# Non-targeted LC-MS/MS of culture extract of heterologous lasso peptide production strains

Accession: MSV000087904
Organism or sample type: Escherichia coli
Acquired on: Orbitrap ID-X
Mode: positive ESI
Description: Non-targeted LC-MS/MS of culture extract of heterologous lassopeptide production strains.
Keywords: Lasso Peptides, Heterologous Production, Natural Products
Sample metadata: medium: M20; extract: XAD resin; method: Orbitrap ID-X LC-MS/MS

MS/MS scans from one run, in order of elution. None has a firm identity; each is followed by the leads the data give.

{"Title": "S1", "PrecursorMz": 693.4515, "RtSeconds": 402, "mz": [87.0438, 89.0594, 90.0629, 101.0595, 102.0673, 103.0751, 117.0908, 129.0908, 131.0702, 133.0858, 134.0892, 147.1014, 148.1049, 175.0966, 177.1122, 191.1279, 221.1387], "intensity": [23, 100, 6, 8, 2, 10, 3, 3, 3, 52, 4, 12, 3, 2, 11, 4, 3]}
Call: Ranked ion formulas (unconfirmed): C39H66O8P+ 0.57. The first would be C39H65O8P as [M+H]+. If C39H66O8P+: main product ions: 191.1279 C9H19O4+, 147.1014 C7H15O3+, 103.0751 C5H11O2+, 101.0595 C5H9O2+, 87.0438 C4H7O2+.

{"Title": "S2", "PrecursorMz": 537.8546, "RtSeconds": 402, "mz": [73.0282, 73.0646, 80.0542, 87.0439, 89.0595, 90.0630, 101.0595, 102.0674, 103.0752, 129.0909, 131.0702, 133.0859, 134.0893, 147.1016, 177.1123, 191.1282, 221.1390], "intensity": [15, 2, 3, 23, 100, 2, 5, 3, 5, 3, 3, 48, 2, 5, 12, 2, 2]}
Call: Fragments with one fitting formula: 147.1016 C7H15O3+, 103.0752 C5H11O2+, 101.0595 C5H9O2+, 89.0595 C4H9O2+, 87.0439 C4H7O2+, 73.0282 C3H5O2+. Commonly read as 89.0595 (polyethylene glycol unit), though other structures fit.

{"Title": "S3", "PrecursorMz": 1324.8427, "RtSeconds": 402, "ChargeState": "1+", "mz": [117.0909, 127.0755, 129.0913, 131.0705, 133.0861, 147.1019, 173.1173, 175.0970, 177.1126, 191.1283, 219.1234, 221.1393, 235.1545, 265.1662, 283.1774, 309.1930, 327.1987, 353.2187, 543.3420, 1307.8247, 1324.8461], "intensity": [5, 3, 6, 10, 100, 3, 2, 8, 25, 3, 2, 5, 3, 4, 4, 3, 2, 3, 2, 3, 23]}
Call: Fragments with one fitting formula: 131.0705 C6H11O3+, 129.0913 C7H13O2+, 117.0909 C6H13O2+.

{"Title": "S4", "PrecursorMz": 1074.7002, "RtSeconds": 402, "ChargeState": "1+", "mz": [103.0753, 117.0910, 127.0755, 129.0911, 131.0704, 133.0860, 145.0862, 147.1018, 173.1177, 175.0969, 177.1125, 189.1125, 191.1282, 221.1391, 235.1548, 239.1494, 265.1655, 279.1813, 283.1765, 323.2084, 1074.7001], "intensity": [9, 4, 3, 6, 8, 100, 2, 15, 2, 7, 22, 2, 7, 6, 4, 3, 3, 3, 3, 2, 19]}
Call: Fragments with one fitting formula: 147.1018 C7H15O3+, 131.0704 C6H11O3+, 129.0911 C7H13O2+, 103.0753 C5H11O2+.

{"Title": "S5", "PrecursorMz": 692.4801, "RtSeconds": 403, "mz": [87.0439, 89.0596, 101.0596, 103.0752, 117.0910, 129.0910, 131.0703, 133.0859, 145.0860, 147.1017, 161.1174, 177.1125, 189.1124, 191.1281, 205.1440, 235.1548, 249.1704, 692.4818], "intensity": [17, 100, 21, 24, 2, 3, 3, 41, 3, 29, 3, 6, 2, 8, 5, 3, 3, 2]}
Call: Likely formula C32H66O14 ([M+NH4]+, ion C32H70NO14+). Class: Organooxygen compounds.
Assigned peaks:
- 692.4818 precursor
- 205.1440 C10H21O4+
- 191.1281 C9H19O4+
- 177.1125 C8H17O4+
- 147.1017 C7H15O3+
- 103.0752 C5H11O2+
- 101.0596 C5H9O2+
- 89.0596 C4H9O2+
- 87.0439 C4H7O2+

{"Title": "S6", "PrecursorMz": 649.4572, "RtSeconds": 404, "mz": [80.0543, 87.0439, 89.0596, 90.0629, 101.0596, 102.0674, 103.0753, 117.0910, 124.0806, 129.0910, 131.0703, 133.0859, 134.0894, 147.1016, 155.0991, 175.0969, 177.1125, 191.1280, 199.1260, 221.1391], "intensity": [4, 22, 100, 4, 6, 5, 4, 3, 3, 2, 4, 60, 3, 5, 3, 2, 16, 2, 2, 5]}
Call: Fragments with one fitting formula: 101.0596 C5H9O2+, 89.0596 C4H9O2+, 87.0439 C4H7O2+. Commonly read as 89.0596 (polyethylene glycol unit), though other structures fit. Ranked ion formulas (unconfirmed): C33H66N2O8P+ 0.24.

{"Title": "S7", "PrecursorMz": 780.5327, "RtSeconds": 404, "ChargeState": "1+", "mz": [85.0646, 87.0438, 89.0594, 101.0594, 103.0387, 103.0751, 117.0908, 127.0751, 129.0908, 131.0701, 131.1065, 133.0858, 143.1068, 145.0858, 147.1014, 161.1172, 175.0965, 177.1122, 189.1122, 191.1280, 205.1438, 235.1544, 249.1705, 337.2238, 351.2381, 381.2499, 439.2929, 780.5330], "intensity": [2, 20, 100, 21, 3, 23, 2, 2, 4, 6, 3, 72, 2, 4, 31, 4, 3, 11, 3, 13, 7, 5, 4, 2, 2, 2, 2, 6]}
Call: Best ion formula, uncertain: C36H78NO16+.
Assigned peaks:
- 780.5330 precursor
- 235.1544 C11H23O5+
- 205.1438 C10H21O4+
- 191.1280 C9H19O4+
- 177.1122 C8H17O4+
- 147.1014 C7H15O3+
- 145.0858 C7H13O3+
- 131.0701 C6H11O3+
- 129.0908 C7H13O2+
- 103.0751 C5H11O2+
- 101.0594 C5H9O2+
- 89.0594 C4H9O2+
- 87.0438 C4H7O2+

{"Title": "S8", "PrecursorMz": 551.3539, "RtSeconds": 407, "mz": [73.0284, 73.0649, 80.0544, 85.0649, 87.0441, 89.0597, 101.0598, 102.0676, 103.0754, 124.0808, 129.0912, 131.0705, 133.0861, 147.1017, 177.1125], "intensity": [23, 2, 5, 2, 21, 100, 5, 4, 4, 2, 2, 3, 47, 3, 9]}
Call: Fragments with one fitting formula: 101.0598 C5H9O2+, 89.0597 C4H9O2+, 87.0441 C4H7O2+, 73.0284 C3H5O2+. Commonly read as 89.0597 (polyethylene glycol unit), though other structures fit. Ranked ion formulas (unconfirmed): C26H51N2O10+ 0.13.

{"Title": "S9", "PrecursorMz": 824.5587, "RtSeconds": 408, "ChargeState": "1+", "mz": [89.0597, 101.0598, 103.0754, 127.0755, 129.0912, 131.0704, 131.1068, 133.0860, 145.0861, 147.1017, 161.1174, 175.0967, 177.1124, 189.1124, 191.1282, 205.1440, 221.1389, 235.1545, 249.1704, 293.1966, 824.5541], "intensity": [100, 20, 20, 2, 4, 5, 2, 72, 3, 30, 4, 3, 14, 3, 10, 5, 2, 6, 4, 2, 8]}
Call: Fragments with one fitting formula: 147.1017 C7H15O3+, 131.0704 C6H11O3+, 103.0754 C5H11O2+, 101.0598 C5H9O2+, 89.0597 C4H9O2+. Commonly read as 89.0597 (polyethylene glycol unit), though other structures fit.

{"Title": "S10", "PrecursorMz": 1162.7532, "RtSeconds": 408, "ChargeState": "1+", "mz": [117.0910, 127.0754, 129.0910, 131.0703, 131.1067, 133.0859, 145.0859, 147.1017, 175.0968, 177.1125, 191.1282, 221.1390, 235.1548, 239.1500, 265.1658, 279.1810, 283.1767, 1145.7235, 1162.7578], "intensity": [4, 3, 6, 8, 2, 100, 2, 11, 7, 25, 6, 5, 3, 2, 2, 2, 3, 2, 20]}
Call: Fragments with one fitting formula: 147.1017 C7H15O3+, 131.0703 C6H11O3+, 129.0910 C7H13O2+.

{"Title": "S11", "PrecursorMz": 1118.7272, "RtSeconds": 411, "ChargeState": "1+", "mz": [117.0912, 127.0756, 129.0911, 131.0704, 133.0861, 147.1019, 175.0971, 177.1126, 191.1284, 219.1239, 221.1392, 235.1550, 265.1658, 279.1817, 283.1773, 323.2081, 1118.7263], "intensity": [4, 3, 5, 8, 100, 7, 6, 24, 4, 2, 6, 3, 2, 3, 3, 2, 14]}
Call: Fragments with one fitting formula: 147.1019 C7H15O3+, 131.0704 C6H11O3+, 129.0911 C7H13O2+.

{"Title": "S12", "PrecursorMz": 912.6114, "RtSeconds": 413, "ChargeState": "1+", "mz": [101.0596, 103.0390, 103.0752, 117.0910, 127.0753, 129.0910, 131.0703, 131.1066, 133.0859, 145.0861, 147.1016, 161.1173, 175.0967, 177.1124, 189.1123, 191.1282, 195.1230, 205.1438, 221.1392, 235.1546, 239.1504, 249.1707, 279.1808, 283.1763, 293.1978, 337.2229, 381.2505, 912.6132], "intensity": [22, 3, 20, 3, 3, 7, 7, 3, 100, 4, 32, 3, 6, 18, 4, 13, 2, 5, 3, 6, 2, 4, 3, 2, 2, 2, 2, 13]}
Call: Fragments with one fitting formula: 147.1016 C7H15O3+, 131.0703 C6H11O3+, 129.0910 C7H13O2+, 103.0752 C5H11O2+, 101.0596 C5H9O2+.

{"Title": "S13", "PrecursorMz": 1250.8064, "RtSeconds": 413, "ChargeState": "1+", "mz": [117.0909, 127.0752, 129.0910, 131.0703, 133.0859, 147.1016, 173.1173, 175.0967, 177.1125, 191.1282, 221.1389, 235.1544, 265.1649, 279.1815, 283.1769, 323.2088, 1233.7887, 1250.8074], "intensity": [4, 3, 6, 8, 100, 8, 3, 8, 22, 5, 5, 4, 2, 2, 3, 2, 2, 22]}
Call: Fragments with one fitting formula: 147.1016 C7H15O3+, 131.0703 C6H11O3+, 129.0910 C7H13O2+.

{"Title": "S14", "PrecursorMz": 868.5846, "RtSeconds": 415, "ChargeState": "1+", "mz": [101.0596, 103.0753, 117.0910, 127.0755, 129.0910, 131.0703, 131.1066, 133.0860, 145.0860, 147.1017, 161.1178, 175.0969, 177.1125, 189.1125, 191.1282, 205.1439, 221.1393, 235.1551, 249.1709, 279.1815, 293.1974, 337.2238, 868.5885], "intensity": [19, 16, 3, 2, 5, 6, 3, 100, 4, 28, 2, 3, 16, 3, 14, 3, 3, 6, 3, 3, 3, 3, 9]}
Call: Fragments with one fitting formula: 147.1017 C7H15O3+, 131.0703 C6H11O3+, 129.0910 C7H13O2+, 103.0753 C5H11O2+, 101.0596 C5H9O2+.

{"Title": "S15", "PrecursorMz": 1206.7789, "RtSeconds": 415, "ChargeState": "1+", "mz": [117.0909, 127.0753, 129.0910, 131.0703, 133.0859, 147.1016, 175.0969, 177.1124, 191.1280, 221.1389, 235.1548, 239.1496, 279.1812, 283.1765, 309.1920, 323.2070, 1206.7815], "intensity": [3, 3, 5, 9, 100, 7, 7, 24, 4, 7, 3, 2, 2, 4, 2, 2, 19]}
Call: Best ion formula, uncertain: C58H104N13O14+. This ion alone may not settle the call.
Assigned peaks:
- 1206.7815 precursor
- 191.1280 C9H19O4+
- 175.0969 C8H15O4+
- 147.1016 C7H15O3+
- 131.0703 C6H11O3+
- 129.0910 C7H13O2+

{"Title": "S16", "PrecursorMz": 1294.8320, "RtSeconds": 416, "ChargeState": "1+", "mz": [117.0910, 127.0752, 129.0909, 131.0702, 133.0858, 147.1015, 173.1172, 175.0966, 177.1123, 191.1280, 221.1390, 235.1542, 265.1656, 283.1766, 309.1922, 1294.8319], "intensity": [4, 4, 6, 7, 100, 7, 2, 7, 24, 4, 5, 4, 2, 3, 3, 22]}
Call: Fragments with one fitting formula: 147.1015 C7H15O3+, 131.0702 C6H11O3+, 129.0909 C7H13O2+.

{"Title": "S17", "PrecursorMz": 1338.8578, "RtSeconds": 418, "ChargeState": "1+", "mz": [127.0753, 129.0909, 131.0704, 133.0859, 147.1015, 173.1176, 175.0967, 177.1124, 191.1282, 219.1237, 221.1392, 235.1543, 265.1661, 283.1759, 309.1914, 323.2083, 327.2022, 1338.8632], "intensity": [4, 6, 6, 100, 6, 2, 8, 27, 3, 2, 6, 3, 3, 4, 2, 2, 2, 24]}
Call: Fragments with one fitting formula: 147.1015 C7H15O3+, 131.0704 C6H11O3+, 129.0909 C7H13O2+.

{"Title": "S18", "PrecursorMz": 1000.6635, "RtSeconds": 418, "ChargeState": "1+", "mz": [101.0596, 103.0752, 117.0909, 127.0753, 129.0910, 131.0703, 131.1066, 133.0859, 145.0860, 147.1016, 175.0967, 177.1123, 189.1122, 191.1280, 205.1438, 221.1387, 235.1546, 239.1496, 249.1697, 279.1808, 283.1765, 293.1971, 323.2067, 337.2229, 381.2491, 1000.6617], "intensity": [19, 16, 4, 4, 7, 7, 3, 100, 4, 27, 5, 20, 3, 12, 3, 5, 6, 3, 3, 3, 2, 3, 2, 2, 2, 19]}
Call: Best ion formula, uncertain: C46H98NO21+.
Assigned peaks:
- 1000.6617 precursor
- 235.1546 C11H23O5+
- 221.1387 C10H21O5+
- 191.1280 C9H19O4+
- 177.1123 C8H17O4+
- 175.0967 C8H15O4+
- 147.1016 C7H15O3+
- 131.0703 C6H11O3+
- 129.0910 C7H13O2+
- 103.0752 C5H11O2+
- 101.0596 C5H9O2+

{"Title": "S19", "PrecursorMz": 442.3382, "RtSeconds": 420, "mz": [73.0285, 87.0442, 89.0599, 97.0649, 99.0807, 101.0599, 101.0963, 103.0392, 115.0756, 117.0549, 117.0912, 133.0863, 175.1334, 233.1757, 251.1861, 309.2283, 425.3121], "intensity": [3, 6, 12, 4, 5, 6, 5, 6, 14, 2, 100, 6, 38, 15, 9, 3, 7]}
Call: [M+NH4]+ of C21H44O8, probably PPG (7), CC(O)COC(C)COC(C)COC(C)COC(C)COC(C)COC(C)CO. Class: Organooxygen compounds.
Ranked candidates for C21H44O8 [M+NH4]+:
- PPG (7), CC(O)COC(C)COC(C)COC(C)COC(C)COC(C)COC(C)CO, p=0.74
- CC(O)COCC(C)OCC(C)OCC(C)OCC(C)OCC(C)OCC(C)O, p=0.04
- none of these, p=0.22
Assigned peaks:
- 425.3121 C21H45O8+
- 251.1861 C12H27O5+
- 233.1757 C12H25O4+
- 175.1334 C9H19O3+
- 117.0912 C6H13O2+
- 115.0756 C6H11O2+
- 103.0392 C4H7O3+
- 101.0963 C6H13O+
- 101.0599 C5H9O2+
- 99.0807 C6H11O+
- 89.0599 C4H9O2+
- 87.0442 C4H7O2+
